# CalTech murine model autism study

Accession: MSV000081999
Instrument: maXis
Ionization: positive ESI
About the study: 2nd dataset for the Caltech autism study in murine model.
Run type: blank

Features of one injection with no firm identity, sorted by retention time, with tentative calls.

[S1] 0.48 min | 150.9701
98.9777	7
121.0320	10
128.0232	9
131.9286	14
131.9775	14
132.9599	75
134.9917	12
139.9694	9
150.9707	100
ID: Neutral losses: H2O to 132.9599. Formula candidates: C3H3O5S+ (score 0.24, explains 27%).

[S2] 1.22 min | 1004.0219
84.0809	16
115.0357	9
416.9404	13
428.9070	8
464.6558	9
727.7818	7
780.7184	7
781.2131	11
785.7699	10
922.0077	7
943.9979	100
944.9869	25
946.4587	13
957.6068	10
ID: Neutral losses: C2H4O2 to 943.9979.

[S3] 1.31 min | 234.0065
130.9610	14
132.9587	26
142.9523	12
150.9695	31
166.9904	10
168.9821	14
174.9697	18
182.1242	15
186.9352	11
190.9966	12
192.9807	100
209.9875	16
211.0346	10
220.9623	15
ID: Formula candidates: C7H8NO6S+ (score 0.47, explains 52%).

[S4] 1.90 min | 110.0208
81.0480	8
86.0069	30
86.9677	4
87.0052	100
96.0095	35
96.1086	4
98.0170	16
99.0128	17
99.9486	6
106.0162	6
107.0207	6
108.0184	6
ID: Probably not a sample metabolite as such: magnesium adduct ion, MgC2H4N3O+. This scan alone may not settle the call. Confidence 0.90.

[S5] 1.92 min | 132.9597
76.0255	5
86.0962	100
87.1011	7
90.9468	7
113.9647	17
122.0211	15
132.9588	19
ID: Reads as inorganic or metal-containing ion. Confidence 0.80.

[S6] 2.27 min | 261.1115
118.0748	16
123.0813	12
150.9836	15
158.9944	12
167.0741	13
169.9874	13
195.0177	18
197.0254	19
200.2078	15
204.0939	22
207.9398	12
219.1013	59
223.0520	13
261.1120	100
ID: Neutral losses: C2H2O to 219.1013.

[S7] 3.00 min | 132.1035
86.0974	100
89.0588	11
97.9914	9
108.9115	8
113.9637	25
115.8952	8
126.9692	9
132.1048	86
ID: Neutral losses: CH2O2 to 86.0974.

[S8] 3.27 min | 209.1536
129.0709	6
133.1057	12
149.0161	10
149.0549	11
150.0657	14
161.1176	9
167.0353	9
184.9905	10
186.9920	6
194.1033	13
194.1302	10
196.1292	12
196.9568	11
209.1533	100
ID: Tentative composition C13H21O2+.

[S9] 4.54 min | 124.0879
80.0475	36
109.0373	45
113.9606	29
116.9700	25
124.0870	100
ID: Tentative composition C6H10N3+. This scan alone may not settle the call.

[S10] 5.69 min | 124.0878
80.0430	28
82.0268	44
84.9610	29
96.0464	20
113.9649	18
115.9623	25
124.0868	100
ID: Tentative composition C6H10N3+. This scan alone may not settle the call.

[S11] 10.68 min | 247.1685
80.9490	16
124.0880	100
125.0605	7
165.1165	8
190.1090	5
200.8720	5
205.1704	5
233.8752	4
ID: Tentative composition C16H23O2+. Confidence 0.54.
Assigned peaks: m/z 125.0605 C7H9O2+

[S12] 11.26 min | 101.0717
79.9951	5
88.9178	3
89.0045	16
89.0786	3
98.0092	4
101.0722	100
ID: Ion formula C4H9N2O+; adduct and structure open. This scan alone may not settle the call.

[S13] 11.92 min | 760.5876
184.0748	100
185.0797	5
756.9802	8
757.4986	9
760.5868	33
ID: Ion C42H83NO8P+, likely [M+H]+ of C42H82NO8P; structure open. Confidence 0.89.
Assigned peaks: m/z 184.0748 C12H10NO+; m/z 760.5868 C42H83NO8P+ (precursor)

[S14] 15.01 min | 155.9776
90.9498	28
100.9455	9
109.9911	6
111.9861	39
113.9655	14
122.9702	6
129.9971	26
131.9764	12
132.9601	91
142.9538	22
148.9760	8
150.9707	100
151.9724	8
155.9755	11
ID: Reads as inorganic or metal-containing ion. Confidence 0.80.
